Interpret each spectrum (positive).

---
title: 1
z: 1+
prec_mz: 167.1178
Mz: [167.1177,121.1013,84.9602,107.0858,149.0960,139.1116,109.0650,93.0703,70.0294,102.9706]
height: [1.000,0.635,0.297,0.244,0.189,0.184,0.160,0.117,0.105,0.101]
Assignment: Tentative composition C9H15N2O+. Observed at 3.7 min.

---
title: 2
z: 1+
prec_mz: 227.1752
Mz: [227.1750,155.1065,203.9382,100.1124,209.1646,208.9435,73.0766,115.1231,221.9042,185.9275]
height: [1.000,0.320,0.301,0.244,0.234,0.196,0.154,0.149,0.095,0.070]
ann: ["C12H23N2O2+ (precursor)","C9H15O2+",null,"C6H14N+","C12H21N2O+",null,"C3H9N2+","C6H15N2+",null,null]
Assignment: Tentative composition C12H23N2O2+. (p = 0.81). Observed at 3.0 min.

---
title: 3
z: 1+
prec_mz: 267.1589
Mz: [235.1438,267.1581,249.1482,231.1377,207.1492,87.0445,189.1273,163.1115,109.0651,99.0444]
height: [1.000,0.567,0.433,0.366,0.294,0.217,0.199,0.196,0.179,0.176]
ann: [null,"C15H23O4+ (precursor)","C15H21O3+","C15H19O2+",null,"C4H7O2+","C13H17O+","C11H15O+","C7H9O+","C5H7O2+"]
Assignment: Ion C15H23O4+, likely [M+H]+ of C15H22O4; structure open. (p = 0.84). Observed at 3.7 min.

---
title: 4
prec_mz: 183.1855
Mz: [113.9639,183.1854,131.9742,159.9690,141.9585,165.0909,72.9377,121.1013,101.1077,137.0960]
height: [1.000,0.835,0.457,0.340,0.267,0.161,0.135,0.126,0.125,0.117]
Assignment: Tentative composition C11H23N2+. This ion alone may not settle the call. Much of the strong signal is not assigned to this ion. Observed at 3.3 min.

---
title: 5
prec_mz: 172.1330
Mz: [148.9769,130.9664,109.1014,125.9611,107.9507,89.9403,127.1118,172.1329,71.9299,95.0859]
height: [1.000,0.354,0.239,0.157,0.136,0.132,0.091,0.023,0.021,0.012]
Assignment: The ion is C9H18NO2+. Much of the strong signal is not assigned to this ion. Observed at 3.3 min.

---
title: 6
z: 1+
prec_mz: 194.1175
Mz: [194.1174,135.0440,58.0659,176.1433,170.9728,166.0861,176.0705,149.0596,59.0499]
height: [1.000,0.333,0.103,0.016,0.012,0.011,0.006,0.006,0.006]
ann: ["C11H16NO2+ (precursor)","C8H7O2+","C3H8N+",null,null,null,null,null,null]
Assignment: Ion C11H16NO2+, likely [M]+ of C11H16NO2; structure open. (p = 0.87). Observed at 2.9 min.
Structure candidates for C11H16NO2 [M]+, most likely first: 0.53 (4-carboxyphenyl)methyl-trimethylazanium, C[N+](C)(C)Cc1ccc(C(=O)O)cc1; 0.06 (3-carboxyphenyl)methyl-trimethylazanium, C[N+](C)(C)Cc1cccc(C(=O)O)c1; 0.41 other

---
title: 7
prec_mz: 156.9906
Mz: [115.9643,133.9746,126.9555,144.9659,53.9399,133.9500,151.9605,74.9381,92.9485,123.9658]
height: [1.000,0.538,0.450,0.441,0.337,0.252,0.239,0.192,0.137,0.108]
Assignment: Likely inorganic or metal-containing ion. (p = 0.80). Observed at 3.4 min.

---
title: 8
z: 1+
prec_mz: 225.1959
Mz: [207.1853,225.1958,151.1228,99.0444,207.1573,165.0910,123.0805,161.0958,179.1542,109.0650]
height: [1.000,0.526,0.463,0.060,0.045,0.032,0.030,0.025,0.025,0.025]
ann: ["C13H23N2+","C13H25N2O+ (precursor)","C9H15N2+",null,null,null,null,null,null,null]
Assignment: Ion C13H25N2O+, likely [M+H]+ of C13H24N2O; structure open. (p = 0.75). Observed at 3.3 min.

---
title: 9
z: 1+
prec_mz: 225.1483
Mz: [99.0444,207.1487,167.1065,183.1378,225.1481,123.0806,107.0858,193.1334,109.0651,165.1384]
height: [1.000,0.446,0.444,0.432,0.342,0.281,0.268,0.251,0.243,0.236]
ann: ["C5H7O2+",null,"C10H15O2+","C11H19O2+","C13H21O3+ (precursor)","C8H11O+","C8H11+",null,"C7H9O+",null]
Assignment: Ion C13H21O3+, likely [M+H]+ of C13H20O3; structure open. (p = 0.81). Observed at 3.2 min.

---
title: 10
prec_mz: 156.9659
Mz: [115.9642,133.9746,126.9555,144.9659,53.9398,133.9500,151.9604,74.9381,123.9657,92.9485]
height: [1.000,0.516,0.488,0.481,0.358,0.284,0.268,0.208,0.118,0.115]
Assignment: Likely inorganic or metal-containing ion. (p = 0.80). Observed at 3.1 min.

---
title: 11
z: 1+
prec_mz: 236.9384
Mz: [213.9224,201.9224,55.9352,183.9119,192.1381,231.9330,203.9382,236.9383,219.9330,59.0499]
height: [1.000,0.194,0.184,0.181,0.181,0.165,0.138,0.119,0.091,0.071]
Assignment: Likely inorganic or metal-containing ion. (p = 0.80). Observed at 3.3 min.

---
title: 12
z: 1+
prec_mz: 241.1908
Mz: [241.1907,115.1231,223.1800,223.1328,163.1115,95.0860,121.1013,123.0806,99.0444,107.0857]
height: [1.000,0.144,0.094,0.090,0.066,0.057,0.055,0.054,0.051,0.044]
ann: ["C13H25N2O2+ (precursor)","C6H15N2+","C13H23N2O+",null,"C11H15O+","C7H11+","C9H13+","C8H11O+","C5H7O2+","C8H11+"]
Assignment: Tentative composition C13H25N2O2+. (p = 0.82). Observed at 3.6 min.

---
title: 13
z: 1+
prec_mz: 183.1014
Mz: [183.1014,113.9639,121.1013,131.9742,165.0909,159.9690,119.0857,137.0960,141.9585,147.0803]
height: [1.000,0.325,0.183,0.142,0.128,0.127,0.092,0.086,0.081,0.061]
ann: ["C10H15O3+ (precursor)",null,"C9H13+",null,"C10H13O2+",null,"C9H11+","C9H13O+",null,"C10H11O+"]
Assignment: The ion is C10H15O3+. (p = 1.00). Observed at 3.2 min.

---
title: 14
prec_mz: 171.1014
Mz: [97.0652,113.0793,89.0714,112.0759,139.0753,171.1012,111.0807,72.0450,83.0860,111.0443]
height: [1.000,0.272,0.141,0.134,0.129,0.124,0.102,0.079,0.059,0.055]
ann: ["C6H9O+",null,null,null,"C8H11O2+","C9H15O3+ (precursor)","C7H11O+",null,"C6H11+","C6H7O2+"]
Assignment: Ion C9H15O3+, likely [M+H]+ of C9H14O3; structure open. (p = 0.88). Observed at 3.1 min.

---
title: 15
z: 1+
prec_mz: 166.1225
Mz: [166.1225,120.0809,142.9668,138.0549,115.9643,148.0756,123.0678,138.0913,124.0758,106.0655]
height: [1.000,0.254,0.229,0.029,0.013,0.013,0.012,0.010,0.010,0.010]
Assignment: The ion is C10H16NO+. Observed at 2.9 min.

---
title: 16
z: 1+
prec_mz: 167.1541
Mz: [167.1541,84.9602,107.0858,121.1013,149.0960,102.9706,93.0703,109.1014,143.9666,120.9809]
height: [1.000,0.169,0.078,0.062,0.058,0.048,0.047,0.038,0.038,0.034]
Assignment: The ion is C10H19N2+. This ion alone may not settle the call. Observed at 3.2 min.

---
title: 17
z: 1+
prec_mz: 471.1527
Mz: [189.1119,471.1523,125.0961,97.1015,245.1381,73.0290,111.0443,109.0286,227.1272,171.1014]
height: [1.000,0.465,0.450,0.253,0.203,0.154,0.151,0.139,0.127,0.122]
ann: ["C9H17O4+","C18H31O12S+ (precursor)","C8H13O+","C7H13+","C12H21O5+","C3H5O2+","C6H7O2+","C6H5O2+","C12H19O4+","C9H15O3+"]
Assignment: Tentatively the lipid SQMG 9:1;O2 (C18H32O13S, [M+H-H2O]+). (p = 0.77). Observed at 3.5 min.

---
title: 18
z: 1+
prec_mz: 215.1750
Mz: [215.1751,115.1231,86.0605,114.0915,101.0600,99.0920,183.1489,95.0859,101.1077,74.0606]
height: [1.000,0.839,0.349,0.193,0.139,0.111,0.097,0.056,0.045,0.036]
ann: ["C11H23N2O2+ (precursor)","C6H15N2+","C4H8NO+","C6H12NO+","C5H9O2+","C5H11N2+","C10H19N2O+","C7H11+","C5H13N2+","C3H8NO+"]
Assignment: Ion C11H23N2O2+, likely [M+H]+ of C11H22N2O2; structure open. (p = 0.87). Observed at 3.2 min.

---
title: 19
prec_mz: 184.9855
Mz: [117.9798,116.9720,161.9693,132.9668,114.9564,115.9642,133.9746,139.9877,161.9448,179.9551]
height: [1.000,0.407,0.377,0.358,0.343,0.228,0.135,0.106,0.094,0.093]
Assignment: Likely inorganic or metal-containing ion. (p = 0.80). Observed at 3.4 min.

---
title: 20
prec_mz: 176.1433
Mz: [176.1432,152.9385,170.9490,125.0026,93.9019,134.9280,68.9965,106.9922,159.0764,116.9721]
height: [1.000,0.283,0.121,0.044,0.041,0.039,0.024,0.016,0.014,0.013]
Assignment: Tentative composition C12H18N+. May be an in-source fragment. Observed at 3.0 min.

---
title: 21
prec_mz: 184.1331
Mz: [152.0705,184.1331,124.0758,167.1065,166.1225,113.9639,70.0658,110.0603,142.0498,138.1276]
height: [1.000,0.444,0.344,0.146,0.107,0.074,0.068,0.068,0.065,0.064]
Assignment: Ion C10H18NO2+, likely [M+H]+ of C10H17NO2; structure open. Observed at 3.1 min.

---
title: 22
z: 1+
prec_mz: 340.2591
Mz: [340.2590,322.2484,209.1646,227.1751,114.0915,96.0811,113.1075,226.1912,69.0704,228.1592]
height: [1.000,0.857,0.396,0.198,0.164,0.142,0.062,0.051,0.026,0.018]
ann: ["C18H34N3O3+ (precursor)","C18H32N3O2+","C12H21N2O+","C12H23N2O2+","C6H12NO+","C6H10N+","C6H13N2+","C12H24N3O+",null,null]
Assignment: [M+H]+ of C18H33N3O3, probably O=C1CCCCCNC(=O)CCCCCNC(=O)CCCCCN1. Class: Lactams. (p = 0.75). Observed at 2.9 min.
Structure candidates for C18H33N3O3 [M+H]+, most likely first: 0.75 O=C1CCCCCNC(=O)CCCCCNC(=O)CCCCCN1; 0.25 other

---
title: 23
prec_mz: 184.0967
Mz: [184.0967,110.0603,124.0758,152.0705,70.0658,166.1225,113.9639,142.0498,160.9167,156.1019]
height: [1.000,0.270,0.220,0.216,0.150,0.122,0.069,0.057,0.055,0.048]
ann: ["C9H14NO3+ (precursor)","C6H8NO+","C7H10NO+","C8H10NO2+","C4H8N+",null,null,"C6H8NO3+",null,"C8H14NO2+"]
Assignment: Ion C9H14NO3+, likely [M+H]+ of C9H13NO3; structure open. (p = 0.83). Observed at 3.0 min.

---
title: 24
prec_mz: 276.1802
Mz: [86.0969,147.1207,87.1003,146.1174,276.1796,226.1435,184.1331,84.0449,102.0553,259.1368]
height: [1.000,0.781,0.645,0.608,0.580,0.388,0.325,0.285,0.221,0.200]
ann: ["C5H12N+",null,null,"C7H16NO2+","C13H26NO5+ (precursor)","C12H20NO3+","C10H18NO2+","C4H6NO+","C4H8NO2+",null]
Assignment: Ion C13H26NO5+, likely [M+H]+ of C13H25NO5; structure open. (p = 0.78). Observed at 3.2 min.

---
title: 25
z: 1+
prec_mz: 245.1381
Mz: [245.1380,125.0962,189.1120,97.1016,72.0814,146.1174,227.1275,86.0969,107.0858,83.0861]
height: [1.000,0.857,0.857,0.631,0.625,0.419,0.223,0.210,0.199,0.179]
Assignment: Losses from the precursor: H2O to 227.1275, C6H10O5 to 83.0861. Fragments with one fitting formula: 125.0962 C8H13O+, 107.0858 C8H11+, 97.1016 C7H13+, 86.0969 C5H12N+, 83.0861 C6H11+. Possible markers: 86.0969 (leucine or isoleucine immonium). Observed at 3.4 min.

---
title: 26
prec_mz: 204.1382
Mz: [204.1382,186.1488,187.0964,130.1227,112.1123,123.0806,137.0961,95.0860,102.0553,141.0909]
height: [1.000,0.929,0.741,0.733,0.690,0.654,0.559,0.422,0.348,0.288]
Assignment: Tentative composition C13H18NO+. May be an in-source fragment. Observed at 3.3 min.

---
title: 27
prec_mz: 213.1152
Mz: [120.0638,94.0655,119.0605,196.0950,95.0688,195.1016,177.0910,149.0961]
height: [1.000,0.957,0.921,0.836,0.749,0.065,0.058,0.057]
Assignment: Fragments with one fitting formula: 119.0605 C7H7N2+, 94.0655 C6H8N+. Observed at 3.2 min.

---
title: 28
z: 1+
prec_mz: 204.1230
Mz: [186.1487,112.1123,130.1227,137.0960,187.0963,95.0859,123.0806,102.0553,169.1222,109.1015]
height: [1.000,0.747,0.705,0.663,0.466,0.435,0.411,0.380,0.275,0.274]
ann: [null,"C7H14N+","C7H16NO+",null,"C9H15O4+","C7H11+","C8H11O+","C4H8NO2+",null,"C8H13+"]
Assignment: Tentative composition C9H18NO4+. (p = 0.76). Observed at 3.4 min.

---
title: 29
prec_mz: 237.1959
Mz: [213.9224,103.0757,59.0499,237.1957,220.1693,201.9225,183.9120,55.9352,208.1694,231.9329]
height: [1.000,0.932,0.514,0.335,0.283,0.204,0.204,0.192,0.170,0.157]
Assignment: Tentative composition C14H25N2O+. This ion alone may not settle the call. Much of the strong signal is not assigned to this ion. Observed at 3.4 min.

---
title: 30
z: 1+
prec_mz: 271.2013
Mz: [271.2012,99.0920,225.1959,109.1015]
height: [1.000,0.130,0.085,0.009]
ann: ["C14H27N2O3+ (precursor)","C5H11N2+","C13H25N2O+","C8H13+"]
Assignment: Ion C14H27N2O3+, likely [M+H]+ of C14H26N2O3; structure open. (p = 0.85). Observed at 3.7 min.

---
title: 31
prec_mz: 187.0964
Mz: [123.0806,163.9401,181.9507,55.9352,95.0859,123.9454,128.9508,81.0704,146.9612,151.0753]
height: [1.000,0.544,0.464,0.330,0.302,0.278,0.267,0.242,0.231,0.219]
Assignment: Likely inorganic or metal-containing ion. (p = 0.80). Observed at 3.4 min.

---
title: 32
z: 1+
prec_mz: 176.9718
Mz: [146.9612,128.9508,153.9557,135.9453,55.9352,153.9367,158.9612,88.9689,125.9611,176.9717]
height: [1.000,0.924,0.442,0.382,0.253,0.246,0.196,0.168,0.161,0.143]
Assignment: Likely inorganic or metal-containing ion. (p = 0.80). Observed at 3.2 min.

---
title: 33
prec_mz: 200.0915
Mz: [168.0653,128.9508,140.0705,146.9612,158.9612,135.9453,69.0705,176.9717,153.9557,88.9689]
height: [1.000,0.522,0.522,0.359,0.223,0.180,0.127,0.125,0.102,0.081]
ann: ["C8H10NO3+",null,"C7H10NO2+",null,null,null,"C5H9+",null,null,null]
Assignment: The ion is C9H14NO4+. A better scan would help confirm this. (p = 0.97). Observed at 3.2 min.

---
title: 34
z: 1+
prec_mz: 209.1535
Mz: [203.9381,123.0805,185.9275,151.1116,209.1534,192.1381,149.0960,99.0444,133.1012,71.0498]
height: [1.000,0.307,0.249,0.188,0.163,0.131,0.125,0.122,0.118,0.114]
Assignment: The ion is C13H21O2+. Observed at 3.6 min.

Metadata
Source given for the study: environmental samples
Sample: method: laboratory 9; extract: PPL solid-phase extraction; material: algae extract
Title: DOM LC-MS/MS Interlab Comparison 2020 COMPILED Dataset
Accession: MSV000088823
